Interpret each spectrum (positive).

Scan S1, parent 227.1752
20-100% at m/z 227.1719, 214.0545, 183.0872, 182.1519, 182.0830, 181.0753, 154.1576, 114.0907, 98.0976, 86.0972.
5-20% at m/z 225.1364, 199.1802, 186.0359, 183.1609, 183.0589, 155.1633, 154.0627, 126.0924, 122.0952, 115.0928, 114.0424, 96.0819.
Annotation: Composition C12H23N2O2+; not identified further. A better scan would help confirm this. Observed at 3.9 min.

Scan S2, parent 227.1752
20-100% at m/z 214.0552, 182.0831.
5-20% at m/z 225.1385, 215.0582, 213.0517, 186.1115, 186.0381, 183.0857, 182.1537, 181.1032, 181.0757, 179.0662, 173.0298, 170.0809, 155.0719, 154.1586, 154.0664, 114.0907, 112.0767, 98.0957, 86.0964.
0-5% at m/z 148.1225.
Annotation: Ion formula probably C12H23N2O2+. Much of the strong signal is not assigned to this ion. Observed at 3.9 min.

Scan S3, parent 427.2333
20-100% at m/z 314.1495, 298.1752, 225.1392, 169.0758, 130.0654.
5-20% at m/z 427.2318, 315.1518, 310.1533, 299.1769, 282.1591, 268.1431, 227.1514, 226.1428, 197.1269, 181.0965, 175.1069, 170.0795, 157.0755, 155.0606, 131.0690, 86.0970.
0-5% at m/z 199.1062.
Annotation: Small ions: 86.0970 C5H12N+. Ranked ion formulas (unconfirmed): C23H31N4O4+ 0.17. Observed at 4.0 min.

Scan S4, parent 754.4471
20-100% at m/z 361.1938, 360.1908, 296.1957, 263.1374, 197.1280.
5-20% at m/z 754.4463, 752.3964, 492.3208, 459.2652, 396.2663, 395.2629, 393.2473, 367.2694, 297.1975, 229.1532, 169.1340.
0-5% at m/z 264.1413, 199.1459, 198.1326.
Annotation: C39H60N7O8+; most likely C39H59N7O8 as [M+H]+. No structure assigned. Likely class: Polypeptides. Estimated probability 0.87. Observed at 4.0 min.
Annotated peaks: 754.4463: precursor; 229.1532: C11H21N2O3+; 199.1459: C10H19N2O2+; 197.1280: C10H17N2O2+; 169.1340: C9H17N2O+
Structure candidates for C39H59N7O8 [M+H]+, most likely first: 0.12 CC(C)C(N)C(=O)N1CCCC1C(=O)NC(C(=O)NC(C(=O)N1CCCC1C(=O)N1CCCC1C(=O)NC(Cc1ccccc1)C(=O)O)C(C)C)C(C)C (in silico); 0.88 something else

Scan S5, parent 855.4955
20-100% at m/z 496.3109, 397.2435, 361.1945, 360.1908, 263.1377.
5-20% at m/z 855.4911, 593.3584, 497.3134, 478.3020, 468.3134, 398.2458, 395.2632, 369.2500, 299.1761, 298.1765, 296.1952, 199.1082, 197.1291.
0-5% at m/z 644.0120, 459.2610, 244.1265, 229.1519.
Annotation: [M+H]+ of C43H66N8O10; a weak lead is CC(C)C(NC(=O)C(NC(=O)C1CCCN1C(=O)C(N)C(C)O)C(C)C)C(=O)NC(C(=O)N1CCCC1C(=O)N1CCCC1C(=O)NC(Cc1ccccc1)C(=O)O)C(C)C or something close to it. Likely class: Polypeptides. Estimated probability 0.60. Observed at 4.0 min.
Annotated peaks: 855.4911: precursor; 199.1082: C9H15N2O3+; 197.1291: C10H17N2O2+
Structure candidates for C43H66N8O10 [M+H]+, most likely first: 0.60 CC(C)C(NC(=O)C(NC(=O)C1CCCN1C(=O)C(N)C(C)O)C(C)C)C(=O)NC(C(=O)N1CCCC1C(=O)N1CCCC1C(=O)NC(Cc1ccccc1)C(=O)O)C(C)C; 0.40 something else

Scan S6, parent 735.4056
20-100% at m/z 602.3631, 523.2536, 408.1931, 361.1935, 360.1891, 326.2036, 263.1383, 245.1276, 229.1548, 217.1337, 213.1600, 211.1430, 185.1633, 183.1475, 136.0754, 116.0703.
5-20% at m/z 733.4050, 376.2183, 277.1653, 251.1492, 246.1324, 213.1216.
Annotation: [M+H]+ of C39H54N6O8; a weak lead is CC(C)CC(N)C(=O)NC(C(=O)NC(Cc1ccc(O)cc1)C(=O)N1CCCC1C(=O)NC(Cc1ccccc1)C(=O)N1CCCC1C(=O)O)C(C)C or something close to it. Estimated probability 0.52. Observed at 4.0 min.
Annotated peaks: 376.2183: C15H30N5O6+; 326.2036: C11H28N5O6+; 245.1276: C14H17N2O2+; 229.1548: C11H21N2O3+; 217.1337: C13H17N2O+; 213.1600: C11H21N2O2+; 211.1430: C11H19N2O2+; 136.0754: C8H10NO+; 116.0703: C5H10NO2+
Structure candidates for C39H54N6O8 [M+H]+, most likely first: 0.38 CC(C)CC(N)C(=O)NC(C(=O)NC(Cc1ccc(O)cc1)C(=O)N1CCCC1C(=O)NC(Cc1ccccc1)C(=O)N1CCCC1C(=O)O)C(C)C; 0.03 CCC(C)C(NC(=O)C(N)C(C)C)C(=O)NC(Cc1ccc(O)cc1)C(=O)N1CCCC1C(=O)NC(Cc1ccccc1)C(=O)N1CCCC1C(=O)O (in silico); 0.59 something else

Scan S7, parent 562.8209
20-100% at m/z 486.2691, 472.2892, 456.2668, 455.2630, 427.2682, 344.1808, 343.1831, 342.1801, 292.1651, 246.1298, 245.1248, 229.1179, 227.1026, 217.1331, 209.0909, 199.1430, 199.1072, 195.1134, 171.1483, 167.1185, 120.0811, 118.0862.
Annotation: Small ions: 118.0862 C5H12NO2+. Observed at 4.1 min.

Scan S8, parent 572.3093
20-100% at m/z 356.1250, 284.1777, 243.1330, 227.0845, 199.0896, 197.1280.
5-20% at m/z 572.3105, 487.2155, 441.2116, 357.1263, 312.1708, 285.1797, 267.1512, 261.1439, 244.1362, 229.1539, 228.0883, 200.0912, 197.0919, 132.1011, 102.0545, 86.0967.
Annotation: Small ions: 102.0545 C4H8NO2+, 86.0967 C5H12N+. Observed at 4.1 min.

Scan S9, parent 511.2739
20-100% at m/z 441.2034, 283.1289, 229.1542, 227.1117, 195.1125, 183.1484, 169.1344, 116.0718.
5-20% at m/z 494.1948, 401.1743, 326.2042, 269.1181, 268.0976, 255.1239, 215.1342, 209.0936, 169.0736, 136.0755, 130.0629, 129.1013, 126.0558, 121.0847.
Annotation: Ion formula probably C24H39N4O8+. A better scan would help confirm this. Estimated probability 0.60. Observed at 4.2 min.
Annotated peaks: 441.2034: C19H29N4O8+ (loss of C5H10); 401.1743: C21H25N2O6+; 283.1289: C13H19N2O5+; 269.1181: C17H17O3+; 268.0976: C16H14NO3+; 229.1542: C11H21N2O3+; 209.0936: C10H13N2O3+; 195.1125: C10H15N2O2+; 183.1484: C10H19N2O+; 169.1344: C9H17N2O+; 136.0755: C8H10NO+; 129.1013: C6H13N2O+; 126.0558: C6H8NO2+; 116.0718: C5H10NO2+

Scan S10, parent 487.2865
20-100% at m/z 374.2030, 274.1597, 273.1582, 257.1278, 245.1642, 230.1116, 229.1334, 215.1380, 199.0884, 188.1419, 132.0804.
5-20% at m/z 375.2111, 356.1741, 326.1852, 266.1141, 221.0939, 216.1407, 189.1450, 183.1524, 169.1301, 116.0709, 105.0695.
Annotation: Ion formula probably C26H39N4O5+. A better scan would help confirm this. Estimated probability 0.73. Observed at 4.2 min.
Annotated peaks: 375.2111: C24H27N2O2+; 356.1741: C23H22N3O+; 326.1852: C19H24N3O2+; 266.1141: C12H16N3O4+; 257.1278: C15H17N2O2+; 245.1642: C15H21N2O+; 230.1116: C9H16N3O4+; 229.1334: C14H17N2O+; 215.1380: C10H19N2O3+; 199.0884: C12H11N2O+; 188.1419: C13H18N+; 132.0804: C9H10N+; 116.0709: C5H10NO2+; 105.0695: C8H9+

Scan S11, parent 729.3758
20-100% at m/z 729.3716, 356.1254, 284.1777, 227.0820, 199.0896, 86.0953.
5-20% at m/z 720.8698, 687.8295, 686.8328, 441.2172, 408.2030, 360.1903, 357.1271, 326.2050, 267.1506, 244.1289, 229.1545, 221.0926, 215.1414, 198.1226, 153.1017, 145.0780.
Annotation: Small ions: 86.0953 C5H12N+. Commonly read as 86.0953 (leucine or isoleucine immonium), though other structures fit. Observed at 4.2 min.

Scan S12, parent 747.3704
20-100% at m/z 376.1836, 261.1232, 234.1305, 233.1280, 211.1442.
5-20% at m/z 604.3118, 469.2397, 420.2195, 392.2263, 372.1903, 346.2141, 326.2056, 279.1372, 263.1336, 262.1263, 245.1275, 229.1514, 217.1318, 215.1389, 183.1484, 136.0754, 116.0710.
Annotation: C39H51N6O9+; most likely C39H50N6O9 as [M+H]+. No structure assigned. Estimated probability 0.89. Observed at 4.3 min.
Annotated peaks: 263.1336: C9H19N4O5+; 261.1232: C14H17N2O3+; 233.1280: C13H17N2O2+; 215.1389: C10H19N2O3+; 211.1442: C11H19N2O2+; 183.1484: C10H19N2O+; 136.0754: C8H10NO+; 116.0710: C5H10NO2+

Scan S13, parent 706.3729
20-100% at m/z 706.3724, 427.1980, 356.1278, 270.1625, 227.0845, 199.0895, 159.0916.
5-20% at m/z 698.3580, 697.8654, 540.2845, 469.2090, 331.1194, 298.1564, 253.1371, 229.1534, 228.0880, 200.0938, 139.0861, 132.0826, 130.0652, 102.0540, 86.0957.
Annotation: Small ions: 102.0540 C4H8NO2+, 86.0957 C5H12N+. Observed at 4.3 min.

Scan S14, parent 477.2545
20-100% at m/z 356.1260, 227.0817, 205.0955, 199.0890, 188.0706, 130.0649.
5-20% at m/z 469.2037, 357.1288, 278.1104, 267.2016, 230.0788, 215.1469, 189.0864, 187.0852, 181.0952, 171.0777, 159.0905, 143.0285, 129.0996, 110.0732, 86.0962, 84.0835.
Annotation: Small ions: 86.0962 C5H12N+. Commonly read as 86.0962 (leucine or isoleucine immonium), though other structures fit. Observed at 4.3 min.

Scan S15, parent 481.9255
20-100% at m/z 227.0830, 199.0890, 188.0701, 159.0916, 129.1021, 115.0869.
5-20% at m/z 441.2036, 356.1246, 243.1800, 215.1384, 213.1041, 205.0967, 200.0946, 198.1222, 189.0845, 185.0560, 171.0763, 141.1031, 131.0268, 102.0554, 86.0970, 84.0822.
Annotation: Small ions: 115.0869 C5H11N2O+, 102.0554 C4H8NO2+, 86.0970 C5H12N+, 84.0822 C5H10N+. Commonly read as 84.0822 (lysine or pipecolate immonium), though other structures fit. Observed at 4.3 min.

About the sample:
Source given for the study: environmental samples
Mass spectrometer: maXis
Study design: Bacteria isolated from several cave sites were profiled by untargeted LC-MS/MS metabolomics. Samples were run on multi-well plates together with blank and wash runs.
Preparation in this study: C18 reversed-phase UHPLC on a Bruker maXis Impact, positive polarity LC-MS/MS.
Material: bacterial isolate
Setting: cave
Dataset: Cave Bacteria Metabolic Profiling
